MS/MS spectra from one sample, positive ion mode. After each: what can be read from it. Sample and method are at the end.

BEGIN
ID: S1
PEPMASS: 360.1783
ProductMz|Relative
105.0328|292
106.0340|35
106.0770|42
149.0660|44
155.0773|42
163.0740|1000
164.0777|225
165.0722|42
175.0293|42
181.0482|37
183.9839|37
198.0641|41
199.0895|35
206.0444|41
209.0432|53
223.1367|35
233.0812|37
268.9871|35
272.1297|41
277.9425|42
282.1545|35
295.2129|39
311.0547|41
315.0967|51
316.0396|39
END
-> [M+NH4]+ of C20H22O5; probably Di(propylene glycol) dibenzoate, CC(COCC(C)OC(=O)c1ccccc1)OC(=O)c1ccccc1 or a near isomer. It comes off at 49 s.
Structure candidates for C20H22O5 [M+NH4]+, most likely first: Di(propylene glycol) dibenzoate, CC(COCC(C)OC(=O)c1ccccc1)OC(=O)c1ccccc1 30%; 2-(2-benzoyloxypropoxy)propyl benzoate, CC(COC(=O)c1ccccc1)OCC(C)OC(=O)c1ccccc1 14%; 2-(1-benzoyloxypropan-2-yloxy)propyl benzoate, CC(COC(=O)c1ccccc1)OC(C)COC(=O)c1ccccc1 6%; 3-(3-benzoyloxypropoxy)propyl benzoate, O=C(OCCCOCCCOC(=O)c1ccccc1)c1ccccc1 4%; something else 46%
Peak assignments: 272.1297 C16H18NO3+ loss of C4H8O2; 209.0432 C10H9O5+; 206.0444 C10H8NO4+; 163.0740 C10H11O2+; 105.0328 C7H5O+

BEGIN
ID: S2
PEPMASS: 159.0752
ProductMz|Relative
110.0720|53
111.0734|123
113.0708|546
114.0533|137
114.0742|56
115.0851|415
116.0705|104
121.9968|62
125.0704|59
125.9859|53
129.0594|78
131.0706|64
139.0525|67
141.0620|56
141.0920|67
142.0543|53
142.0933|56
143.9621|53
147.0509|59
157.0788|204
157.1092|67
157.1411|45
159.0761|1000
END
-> Tentative composition C6H11N2O3+. It comes off at 20 s.
Peak assignments: 159.0761 C6H11N2O3+ (precursor); 116.0705 C5H10NO2+ loss of HNCO; 115.0851 C5H11N2O+ loss of CO2; 114.0533 C5H8NO2+ loss of CH3NO; 113.0708 C5H9N2O+ loss of CH2O2

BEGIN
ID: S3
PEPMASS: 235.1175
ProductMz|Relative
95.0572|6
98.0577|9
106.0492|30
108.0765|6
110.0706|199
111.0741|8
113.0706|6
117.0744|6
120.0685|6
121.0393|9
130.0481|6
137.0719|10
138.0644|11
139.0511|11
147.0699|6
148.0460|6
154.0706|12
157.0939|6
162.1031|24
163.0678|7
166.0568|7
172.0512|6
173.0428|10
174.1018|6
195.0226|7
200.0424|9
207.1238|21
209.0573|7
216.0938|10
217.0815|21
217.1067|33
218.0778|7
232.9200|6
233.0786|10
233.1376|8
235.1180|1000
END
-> Tentatively Cyclo(his-pro), O=C1C(Cc2cnc[nH]2)N=C(O)C2CCCN12 (C11H14N4O2, [M+H]+). Likely class: Carboxylic acids and derivatives. It comes off at 18 s.
Structure candidates for C11H14N4O2 [M+H]+, most likely first: Cyclo(his-pro), O=C1C(Cc2cnc[nH]2)N=C(O)C2CCCN12 58%; something else 42%
Peak assignments: 235.1180 C11H15N4O2+ (precursor); 217.1067 C11H13N4O+ loss of H2O; 207.1238 C10H15N4O+ loss of CO; 173.0428 C8H5N4O+ loss of C3H10O; 139.0511 C6H7N2O2+ loss of C5H8N2; 138.0644 C6H8N3O+ loss of C5H7NO; 137.0719 C7H9N2O+ loss of C4H6N2O; 121.0393 C6H5N2O+; 110.0706 C5H8N3+

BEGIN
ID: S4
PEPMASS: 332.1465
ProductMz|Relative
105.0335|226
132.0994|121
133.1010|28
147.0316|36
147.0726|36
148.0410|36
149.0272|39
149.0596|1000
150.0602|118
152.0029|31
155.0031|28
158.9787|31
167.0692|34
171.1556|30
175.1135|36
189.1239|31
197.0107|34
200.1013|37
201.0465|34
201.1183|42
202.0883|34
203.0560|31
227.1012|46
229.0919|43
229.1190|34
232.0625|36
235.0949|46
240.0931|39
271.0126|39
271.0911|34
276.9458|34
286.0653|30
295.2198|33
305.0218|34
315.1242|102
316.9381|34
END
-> Tentative composition C18H22NO5+. A better scan would help confirm this. It comes off at 26 s.
Structure candidates for C18H18O5 [M+NH4]+, most likely first: Diethylene glycol dibenzoate, O=C(OCCOCCOC(=O)c1ccccc1)c1ccccc1 10%; something else 90%
Peak assignments: 315.1242 C18H19O5+ loss of NH3; 235.0949 C13H15O4+ loss of C5H7NO; 149.0596 C9H9O2+; 132.0994 C6H14NO2+; 105.0335 C7H5O+

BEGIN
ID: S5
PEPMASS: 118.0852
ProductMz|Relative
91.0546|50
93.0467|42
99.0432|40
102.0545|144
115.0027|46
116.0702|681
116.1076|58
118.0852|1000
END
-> The ion is C5H12NO2+. It comes off at 21 s.

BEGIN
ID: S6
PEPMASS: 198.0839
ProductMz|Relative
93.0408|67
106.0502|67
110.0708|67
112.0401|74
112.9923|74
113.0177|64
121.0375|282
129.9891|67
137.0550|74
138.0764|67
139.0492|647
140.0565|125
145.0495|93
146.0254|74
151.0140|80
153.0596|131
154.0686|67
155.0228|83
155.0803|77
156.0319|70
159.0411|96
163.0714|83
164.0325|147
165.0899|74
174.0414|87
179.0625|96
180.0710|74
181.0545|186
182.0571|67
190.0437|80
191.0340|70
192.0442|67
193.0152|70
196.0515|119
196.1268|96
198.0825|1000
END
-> The ion is C6H13N3NaO3+. Another ion of the same compound would help confirm this. It comes off at 18 s.

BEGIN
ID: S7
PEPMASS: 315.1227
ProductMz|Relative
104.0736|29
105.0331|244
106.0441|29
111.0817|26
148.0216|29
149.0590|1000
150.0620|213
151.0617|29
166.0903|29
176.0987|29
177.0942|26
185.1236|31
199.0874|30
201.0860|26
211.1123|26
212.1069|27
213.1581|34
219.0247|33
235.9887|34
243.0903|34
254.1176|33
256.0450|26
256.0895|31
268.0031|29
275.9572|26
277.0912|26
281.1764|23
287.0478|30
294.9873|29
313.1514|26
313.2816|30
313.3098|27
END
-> [M+H]+ of C18H18O5, probably Diethylene glycol dibenzoate, O=C(OCCOCCOC(=O)c1ccccc1)c1ccccc1. A better scan would help confirm this. It comes off at 39 s.
Structure candidates for C18H18O5 [M+H]+, most likely first: Diethylene glycol dibenzoate, O=C(OCCOCCOC(=O)c1ccccc1)c1ccccc1 83%; something else 17%
Peak assignments: 149.0590 C9H9O2+; 105.0331 C7H5O+ benzoyl

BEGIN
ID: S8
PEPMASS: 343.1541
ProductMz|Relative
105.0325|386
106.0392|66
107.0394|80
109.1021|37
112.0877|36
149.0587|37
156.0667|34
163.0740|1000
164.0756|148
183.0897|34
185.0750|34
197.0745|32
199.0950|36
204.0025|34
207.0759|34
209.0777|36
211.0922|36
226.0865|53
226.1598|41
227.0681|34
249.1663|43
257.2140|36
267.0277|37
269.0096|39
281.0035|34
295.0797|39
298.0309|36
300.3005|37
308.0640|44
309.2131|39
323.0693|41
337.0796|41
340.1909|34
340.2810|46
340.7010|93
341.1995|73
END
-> Tentatively Di(propylene glycol) dibenzoate, CC(COCC(C)OC(=O)c1ccccc1)OC(=O)c1ccccc1 (C20H22O5, [M+H]+). Likely class: Benzene and substituted derivatives. A better scan would help confirm this. It comes off at 45 s.
Structure candidates for C20H22O5 [M+H]+, most likely first: Di(propylene glycol) dibenzoate, CC(COCC(C)OC(=O)c1ccccc1)OC(=O)c1ccccc1 53%; 2-(2-benzoyloxypropoxy)propyl benzoate, CC(COC(=O)c1ccccc1)OCC(C)OC(=O)c1ccccc1 18%; 3-(3-benzoyloxypropoxy)propyl benzoate, O=C(OCCCOCCCOC(=O)c1ccccc1)c1ccccc1 6%; 2-(1-benzoyloxypropan-2-yloxy)propyl benzoate, CC(COC(=O)c1ccccc1)OC(C)COC(=O)c1ccccc1 6%; something else 17%
Peak assignments: 163.0740 C10H11O2+; 105.0325 C7H5O+

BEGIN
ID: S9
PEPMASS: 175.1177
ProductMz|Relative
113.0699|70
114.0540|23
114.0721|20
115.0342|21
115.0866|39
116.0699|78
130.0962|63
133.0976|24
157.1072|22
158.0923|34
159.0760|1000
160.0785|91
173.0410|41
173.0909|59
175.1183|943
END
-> The ion is C6H15N4O2+. Some main peaks are unassigned, so the spectrum may be mixed. It comes off at 15 s.

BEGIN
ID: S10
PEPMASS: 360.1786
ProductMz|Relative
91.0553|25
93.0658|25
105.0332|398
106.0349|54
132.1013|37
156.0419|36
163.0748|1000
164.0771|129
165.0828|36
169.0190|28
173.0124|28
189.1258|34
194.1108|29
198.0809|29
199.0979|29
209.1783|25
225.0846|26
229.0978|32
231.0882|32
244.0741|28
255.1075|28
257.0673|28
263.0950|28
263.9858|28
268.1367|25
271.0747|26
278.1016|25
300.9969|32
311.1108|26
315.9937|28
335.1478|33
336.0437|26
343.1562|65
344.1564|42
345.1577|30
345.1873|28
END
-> [M+NH4]+ of C20H22O5; probably Di(propylene glycol) dibenzoate, CC(COCC(C)OC(=O)c1ccccc1)OC(=O)c1ccccc1 or a near isomer. It comes off at 29 s.
Structure candidates for C20H22O5 [M+NH4]+, most likely first: Di(propylene glycol) dibenzoate, CC(COCC(C)OC(=O)c1ccccc1)OC(=O)c1ccccc1 30%; 2-(2-benzoyloxypropoxy)propyl benzoate, CC(COC(=O)c1ccccc1)OCC(C)OC(=O)c1ccccc1 14%; 2-(1-benzoyloxypropan-2-yloxy)propyl benzoate, CC(COC(=O)c1ccccc1)OC(C)COC(=O)c1ccccc1 6%; 3-(3-benzoyloxypropoxy)propyl benzoate, O=C(OCCCOCCCOC(=O)c1ccccc1)c1ccccc1 4%; something else 46%
Peak assignments: 343.1562 C20H23O5+ loss of NH3; 163.0748 C10H11O2+; 105.0332 C7H5O+

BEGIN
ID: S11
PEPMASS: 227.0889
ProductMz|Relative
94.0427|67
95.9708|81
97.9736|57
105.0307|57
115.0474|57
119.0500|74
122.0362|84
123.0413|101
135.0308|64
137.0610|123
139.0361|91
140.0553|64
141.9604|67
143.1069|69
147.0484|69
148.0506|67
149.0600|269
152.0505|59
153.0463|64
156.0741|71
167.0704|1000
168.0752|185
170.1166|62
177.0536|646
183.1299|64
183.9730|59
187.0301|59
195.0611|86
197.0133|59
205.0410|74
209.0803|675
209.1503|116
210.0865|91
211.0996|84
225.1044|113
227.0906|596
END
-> Tentative composition C11H15O5+. A better scan would help confirm this. It comes off at 27 s.
Peak assignments: 227.0906 C11H15O5+ (precursor); 209.0803 C11H13O4+ loss of H2O; 177.0536 C10H9O3+ loss of CH6O2; 167.0704 C9H11O3+ loss of C2H4O2; 149.0600 C9H9O2+ loss of C2H6O3; 143.1069 C8H15O2+ loss of C3O3; 119.0500 C8H7O+

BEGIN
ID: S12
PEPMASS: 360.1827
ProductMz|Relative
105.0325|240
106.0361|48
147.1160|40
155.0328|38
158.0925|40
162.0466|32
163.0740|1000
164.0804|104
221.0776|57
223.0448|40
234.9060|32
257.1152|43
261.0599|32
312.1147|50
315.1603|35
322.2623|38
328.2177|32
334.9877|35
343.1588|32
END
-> [M+NH4]+ of C20H22O5; probably Di(propylene glycol) dibenzoate, CC(COCC(C)OC(=O)c1ccccc1)OC(=O)c1ccccc1 or a near isomer. It comes off at 48 s.
Structure candidates for C20H22O5 [M+NH4]+, most likely first: Di(propylene glycol) dibenzoate, CC(COCC(C)OC(=O)c1ccccc1)OC(=O)c1ccccc1 30%; 2-(2-benzoyloxypropoxy)propyl benzoate, CC(COC(=O)c1ccccc1)OCC(C)OC(=O)c1ccccc1 14%; 2-(1-benzoyloxypropan-2-yloxy)propyl benzoate, CC(COC(=O)c1ccccc1)OC(C)COC(=O)c1ccccc1 6%; 3-(3-benzoyloxypropoxy)propyl benzoate, O=C(OCCCOCCCOC(=O)c1ccccc1)c1ccccc1 4%; something else 46%
Peak assignments: 257.1152 C16H17O3+; 221.0776 C12H13O4+; 163.0740 C10H11O2+; 147.1160 C11H15+; 105.0325 C7H5O+

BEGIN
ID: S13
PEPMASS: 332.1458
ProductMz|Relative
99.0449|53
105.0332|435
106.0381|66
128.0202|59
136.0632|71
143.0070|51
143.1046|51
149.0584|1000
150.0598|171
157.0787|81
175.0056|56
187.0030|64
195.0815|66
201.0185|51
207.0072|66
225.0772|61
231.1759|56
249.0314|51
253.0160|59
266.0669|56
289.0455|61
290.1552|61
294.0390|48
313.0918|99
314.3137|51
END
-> [M+NH4]+ of C18H18O5; a weak lead is Diethylene glycol dibenzoate, O=C(OCCOCCOC(=O)c1ccccc1)c1ccccc1 or something close to it. It comes off at 60 s.
Structure candidates for C18H18O5 [M+NH4]+, most likely first: Diethylene glycol dibenzoate, O=C(OCCOCCOC(=O)c1ccccc1)c1ccccc1 43%; something else 57%
Peak assignments: 195.0815 C14H11O+; 149.0584 C9H9O2+; 143.1046 C8H15O2+; 105.0332 C7H5O+; 99.0449 C5H7O2+

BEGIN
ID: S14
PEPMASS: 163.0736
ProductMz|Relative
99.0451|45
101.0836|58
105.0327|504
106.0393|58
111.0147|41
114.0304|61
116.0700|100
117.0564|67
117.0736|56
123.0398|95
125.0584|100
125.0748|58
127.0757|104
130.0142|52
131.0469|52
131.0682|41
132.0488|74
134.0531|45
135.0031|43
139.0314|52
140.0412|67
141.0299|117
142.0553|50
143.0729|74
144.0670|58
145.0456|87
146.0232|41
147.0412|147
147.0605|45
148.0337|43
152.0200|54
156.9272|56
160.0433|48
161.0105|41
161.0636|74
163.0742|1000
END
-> Tentative composition C10H11O2+. A better scan would help confirm this. It comes off at 29 s.

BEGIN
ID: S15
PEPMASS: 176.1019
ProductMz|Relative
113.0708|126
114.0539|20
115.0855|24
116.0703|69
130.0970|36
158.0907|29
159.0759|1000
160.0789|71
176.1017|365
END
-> [M+H]+ of C6H13N3O3, probably Citrulline, NC(=O)NCCCC(N)C(=O)O. It comes off at 18 s.
Structure candidates for C6H13N3O3 [M+H]+, most likely first: Citrulline, NC(=O)NCCCC(N)C(=O)O 90%; something else 10%
Peak assignments: 176.1017 C6H14N3O3+ (precursor); 159.0759 C6H11N2O3+ loss of NH3; 116.0703 C5H10NO2+ loss of CH4N2O; 113.0708 C5H9N2O+ loss of CH5NO2

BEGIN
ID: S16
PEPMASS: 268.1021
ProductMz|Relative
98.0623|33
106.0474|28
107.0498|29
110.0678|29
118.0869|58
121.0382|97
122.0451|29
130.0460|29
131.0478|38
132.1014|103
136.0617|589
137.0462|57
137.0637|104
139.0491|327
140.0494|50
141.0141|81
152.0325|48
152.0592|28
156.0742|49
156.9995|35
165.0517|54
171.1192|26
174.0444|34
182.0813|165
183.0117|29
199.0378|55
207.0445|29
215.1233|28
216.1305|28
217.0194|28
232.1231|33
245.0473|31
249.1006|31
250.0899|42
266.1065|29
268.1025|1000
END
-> Tentatively Adenosine, Nc1ncnc2c1ncn2C1OC(CO)C(O)C1O (C10H13N5O4, [M+H]+). A better scan would help confirm this. It comes off at 23 s.
Structure candidates for C10H13N5O4 [M+H]+, most likely first: Adenosine, Nc1ncnc2c1ncn2C1OC(CO)C(O)C1O 53%; something else 47%
Peak assignments: 268.1025 C10H14N5O4+ (precursor); 250.0899 C10H12N5O3+ loss of H2O; 183.0117 C5H3N4O4+ loss of C5H11N; 156.0742 C6H10N3O2+; 152.0325 C7H6NO3+; 139.0491 C6H7N2O2+; 136.0617 C5H6N5+; 121.0382 C6H5N2O+; 107.0498 C7H7O+

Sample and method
Organism or sample type: Homo sapiens
Instrument: maXis
Material: skin swab
Project: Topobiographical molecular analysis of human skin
